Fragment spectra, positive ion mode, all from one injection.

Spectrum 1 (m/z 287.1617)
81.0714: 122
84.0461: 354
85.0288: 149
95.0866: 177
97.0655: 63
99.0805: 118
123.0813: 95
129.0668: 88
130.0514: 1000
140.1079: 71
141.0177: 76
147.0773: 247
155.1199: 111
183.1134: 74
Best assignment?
Likely formula C13H22N2O5 ([M+H]+, ion C13H23N2O5+). Estimated probability 0.90. Elutes at 1.4 min.
Peak formulas, by exact mass: 183.1134 = C9H15N2O2+ (loss of C4H8O3); 155.1199 = C8H15N2O+ (loss of C5H8O4); 147.0773 = C5H11N2O3+ (loss of C8H12O2); 140.1079 = C8H14NO+ (loss of C5H9NO4); 130.0514 = C5H8NO3+ (loss of C8H15NO2); 129.0668 = C5H9N2O2+ (loss of C8H14O3); 123.0813 = C8H11O+ (loss of C5H12N2O4); 99.0805 = C6H11O+ (loss of C7H12N2O4); 97.0655 = C6H9O+ (loss of C7H14N2O4); 95.0866 = C7H11+ (loss of C6H12N2O5); 85.0288 = C4H5O2+; 84.0461 = C4H6NO+; 81.0714 = C6H9+

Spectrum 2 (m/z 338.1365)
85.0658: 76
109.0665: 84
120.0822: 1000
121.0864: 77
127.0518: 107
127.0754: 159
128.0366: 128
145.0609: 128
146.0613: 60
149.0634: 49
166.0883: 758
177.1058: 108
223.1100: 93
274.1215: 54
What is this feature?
Tentatively Asp-Gly-Phe, NC(CC(=O)O)C(=O)NCC(=O)NC(Cc1ccccc1)C(=O)O or a related isomer (C15H19N3O6, [M+H]+). Estimated probability 0.51. Elutes at 1.4 min.
Peak formulas, by exact mass: 274.1215 = C14H16N3O3+ (loss of CH2O2 + H2O); 223.1100 = C11H15N2O3+ (loss of C4H5NO3); 166.0883 = C9H12NO2+ (loss of C6H8N2O4); 145.0609 = C5H9N2O3+ (loss of C10H11NO3); 128.0366 = C5H6NO3+; 127.0754 = C7H11O2+; 127.0518 = C5H7N2O2+; 120.0822 = C8H10N+; 109.0665 = C7H9O+; 85.0658 = C5H9O+
Ranked candidates for C15H19N3O6 [M+H]+: Asp-Gly-Phe, NC(CC(=O)O)C(=O)NCC(=O)NC(Cc1ccccc1)C(=O)O: 0.22; other: 0.78

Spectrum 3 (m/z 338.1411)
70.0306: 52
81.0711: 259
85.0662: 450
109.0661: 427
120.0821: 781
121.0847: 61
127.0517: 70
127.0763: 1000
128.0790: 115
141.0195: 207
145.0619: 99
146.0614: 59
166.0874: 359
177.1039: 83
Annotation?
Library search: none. Formula: undetermined. Low-mass fragments fit 120.0821 C8H10N+, 81.0711 C6H9+, 70.0306 C3H4NO+. Possible markers: 120.0821 (phenylalanine immonium). Elutes at 1.5 min.

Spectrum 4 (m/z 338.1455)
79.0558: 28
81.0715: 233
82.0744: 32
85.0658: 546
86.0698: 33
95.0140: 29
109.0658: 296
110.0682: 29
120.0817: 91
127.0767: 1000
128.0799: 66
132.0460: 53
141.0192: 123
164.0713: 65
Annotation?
Likely formula C13H20O9 ([M+NH4]+, ion C13H24NO9+). A better scan would help confirm this. Estimated probability 0.80. Elutes at 1.5 min.
Peak formulas, by exact mass: 164.0713 = C9H10NO2+ (loss of C4H14O7); 141.0192 = C6H5O4+ (loss of C7H19NO5); 127.0767 = C7H11O2+; 109.0658 = C7H9O+; 85.0658 = C5H9O+; 81.0715 = C6H9+

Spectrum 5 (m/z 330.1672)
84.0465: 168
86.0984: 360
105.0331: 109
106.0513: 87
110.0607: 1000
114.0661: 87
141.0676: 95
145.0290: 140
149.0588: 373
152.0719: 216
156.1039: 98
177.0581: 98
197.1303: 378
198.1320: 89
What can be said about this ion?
Likely formula C14H23N3O6 ([M+H]+, ion C14H24N3O6+). A better scan would help confirm this. Estimated probability 0.71. Elutes at 1.6 min.
Peak formulas, by exact mass: 197.1303 = C10H17N2O2+ (loss of C4H7NO4); 156.1039 = C8H14NO2+ (loss of C6H10N2O4); 152.0719 = C8H10NO2+ (loss of C6H14N2O4); 145.0290 = C9H5O2+ (loss of C5H19N3O4); 141.0676 = C6H9N2O2+ (loss of C8H15NO4); 114.0661 = C4H8N3O+; 110.0607 = C6H8NO+; 106.0513 = C3H8NO3+; 86.0984 = C5H12N+

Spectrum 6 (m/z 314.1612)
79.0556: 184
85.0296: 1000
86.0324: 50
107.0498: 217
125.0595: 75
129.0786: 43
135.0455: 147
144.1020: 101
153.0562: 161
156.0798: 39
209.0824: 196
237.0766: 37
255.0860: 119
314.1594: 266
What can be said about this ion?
Likely formula C15H23NO6 ([M+H]+, ion C15H24NO6+). Estimated probability 0.93. Elutes at 1.6 min.
Peak formulas, by exact mass: 314.1594 = C15H24NO6+ (precursor); 255.0860 = C12H15O6+ (loss of C3H9N); 209.0824 = C11H13O4+ (loss of C4H11NO2); 153.0562 = C8H9O3+ (loss of C7H15NO3); 144.1020 = C7H14NO2+ (loss of C8H10O4); 135.0455 = C8H7O2+ (loss of C7H17NO4); 125.0595 = C7H9O2+ (loss of C8H15NO4); 107.0498 = C7H7O+; 85.0296 = C4H5O2+; 79.0556 = C6H7+

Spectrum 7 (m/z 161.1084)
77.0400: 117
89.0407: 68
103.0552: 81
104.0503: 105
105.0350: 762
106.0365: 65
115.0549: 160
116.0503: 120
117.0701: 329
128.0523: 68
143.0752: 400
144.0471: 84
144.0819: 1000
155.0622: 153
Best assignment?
[M+H]+ of C10H12N2, probably Tryptamine, NCCc1c[nH]c2ccccc12. Estimated probability 0.79. Elutes at 1.7 min.
Peak formulas, by exact mass: 144.0819 = C10H10N+ (loss of NH3); 117.0701 = C9H9+ (loss of CH4N2); 116.0503 = C8H6N+ (loss of C2H7N); 115.0549 = C9H7+ (loss of CH6N2); 104.0503 = C7H6N+ (loss of C3H7N); 103.0552 = C8H7+ (loss of C2H6N2); 89.0407 = C7H5+ (loss of C3H8N2); 77.0400 = C6H5+ phenyl
Ranked candidates for C10H12N2 [M+H]+: Tryptamine, NCCc1c[nH]c2ccccc12: 0.79; other: 0.21

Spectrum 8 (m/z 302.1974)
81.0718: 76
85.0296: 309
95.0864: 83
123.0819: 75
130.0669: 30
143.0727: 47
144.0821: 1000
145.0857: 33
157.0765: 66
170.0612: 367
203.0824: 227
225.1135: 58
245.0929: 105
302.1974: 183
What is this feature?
Ion formula probably C15H28NO5+. Class: Fatty Acyls. Estimated probability 0.59. Elutes at 1.8 min.
Peak formulas, by exact mass: 302.1974 = C15H28NO5+ (precursor); 225.1135 = C12H17O4+ (loss of C3H11NO); 144.0821 = C10H10N+ (loss of C5H18O5); 143.0727 = C7H11O3+ (loss of C8H17NO2); 123.0819 = C8H11O+ (loss of C7H17NO4); 95.0864 = C7H11+; 85.0296 = C4H5O2+; 81.0718 = C6H9+

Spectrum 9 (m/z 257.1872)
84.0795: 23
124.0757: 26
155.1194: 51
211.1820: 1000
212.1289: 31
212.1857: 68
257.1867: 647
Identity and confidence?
Likely formula C13H24N2O3 ([M+H]+, ion C13H25N2O3+). Estimated probability 0.85. Elutes at 2.0 min.
Peak formulas, by exact mass: 257.1867 = C13H25N2O3+ (precursor); 211.1820 = C12H23N2O+ (loss of CH2O2); 155.1194 = C8H15N2O+ (loss of C5H10O2)

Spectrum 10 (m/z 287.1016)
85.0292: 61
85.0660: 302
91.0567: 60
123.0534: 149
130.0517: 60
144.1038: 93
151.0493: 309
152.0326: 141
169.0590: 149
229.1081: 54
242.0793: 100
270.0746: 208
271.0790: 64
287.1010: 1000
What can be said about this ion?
[M+Na]+ of C13H16N2O4, probably Phenylacetylglutamine, NC(=O)CCC(NC(=O)Cc1ccccc1)C(=O)O. Estimated probability 0.84. Elutes at 2.0 min.
Peak formulas, by exact mass: 287.1010 = C13H16N2NaO4+ (precursor); 270.0746 = C13H13NNaO4+ (loss of NH3); 242.0793 = C12H13NNaO3+ (loss of CH3NO); 169.0590 = C5H10N2NaO3+ (loss of C8H6O); 152.0326 = C5H7NNaO3+ (loss of C8H9NO); 151.0493 = C5H8N2NaO2+ (loss of C8H8O2); 144.1038 = C7H14NO2+ (loss of C6H2NNaO2); 130.0517 = C5H8NO3+ (loss of C8H8NNaO); 123.0534 = C4H8N2NaO+ (loss of C9H8O3); 85.0660 = C5H9O+; 85.0292 = C4H5O2+
Ranked candidates for C13H16N2O4 [M+Na]+: Phenylacetylglutamine, NC(=O)CCC(NC(=O)Cc1ccccc1)C(=O)O: 0.84; other: 0.16

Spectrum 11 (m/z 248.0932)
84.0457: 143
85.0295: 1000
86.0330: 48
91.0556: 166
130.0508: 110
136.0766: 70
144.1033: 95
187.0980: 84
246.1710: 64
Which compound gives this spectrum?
Likely formula C13H13NO4 ([M+H]+, ion C13H14NO4+). Estimated probability 0.74. Elutes at 2.0 min.
Peak formulas, by exact mass: 136.0766 = C8H10NO+ (loss of C5H4O3); 130.0508 = C5H8NO3+ (loss of C8H6O); 91.0556 = C7H7+ (loss of C6H7NO4); 85.0295 = C4H5O2+ (loss of C9H9NO2); 84.0457 = C4H6NO+ (loss of C9H8O3)

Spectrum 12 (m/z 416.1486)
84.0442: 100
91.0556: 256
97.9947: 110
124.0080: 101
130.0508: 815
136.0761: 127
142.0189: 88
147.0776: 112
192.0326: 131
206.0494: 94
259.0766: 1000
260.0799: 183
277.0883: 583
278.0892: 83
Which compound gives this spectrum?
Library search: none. Formula: undetermined. Low-mass fragments fit 130.0508 C5H8NO3+, 91.0556 C7H7+. Possible markers: 91.0556 (benzyl or tropylium). Elutes at 2.1 min.

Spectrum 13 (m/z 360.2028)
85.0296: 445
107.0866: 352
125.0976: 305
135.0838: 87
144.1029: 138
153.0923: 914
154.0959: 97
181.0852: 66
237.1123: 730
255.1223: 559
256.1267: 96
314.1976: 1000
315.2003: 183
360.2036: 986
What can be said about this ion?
Likely formula C17H29NO7 ([M+H]+, ion C17H30NO7+). Class: Fatty Acyls. Estimated probability 0.81. Elutes at 2.1 min.
Peak formulas, by exact mass: 360.2036 = C17H30NO7+ (precursor); 314.1976 = C16H28NO5+ (loss of CH2O2); 153.0923 = C9H13O2+; 144.1029 = C7H14NO2+; 125.0976 = C8H13O+; 107.0866 = C8H11+; 85.0296 = C4H5O2+

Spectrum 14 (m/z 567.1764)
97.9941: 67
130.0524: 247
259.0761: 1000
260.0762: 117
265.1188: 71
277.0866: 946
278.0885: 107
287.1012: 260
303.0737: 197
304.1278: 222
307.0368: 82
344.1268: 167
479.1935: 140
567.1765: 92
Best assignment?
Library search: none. Tentative formulas, best first: C30H28N2NaO8+ (94% of fragment height). Elutes at 2.1 min.

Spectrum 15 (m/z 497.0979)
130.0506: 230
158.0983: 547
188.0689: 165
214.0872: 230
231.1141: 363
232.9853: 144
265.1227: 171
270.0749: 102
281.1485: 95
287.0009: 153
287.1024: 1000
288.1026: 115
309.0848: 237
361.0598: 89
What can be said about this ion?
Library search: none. Formula: undetermined. Low-mass fragments fit 158.0983 C11H12N+. Elutes at 2.1 min.

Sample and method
Sample origin: Homo sapiens
Instrument: maXis
Preparation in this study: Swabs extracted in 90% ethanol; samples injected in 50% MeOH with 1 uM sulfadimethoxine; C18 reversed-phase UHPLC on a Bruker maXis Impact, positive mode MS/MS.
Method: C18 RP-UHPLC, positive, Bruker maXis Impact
Material: urine
Treatment: after probiotic supplement
Clinical group: pregnant
Dataset: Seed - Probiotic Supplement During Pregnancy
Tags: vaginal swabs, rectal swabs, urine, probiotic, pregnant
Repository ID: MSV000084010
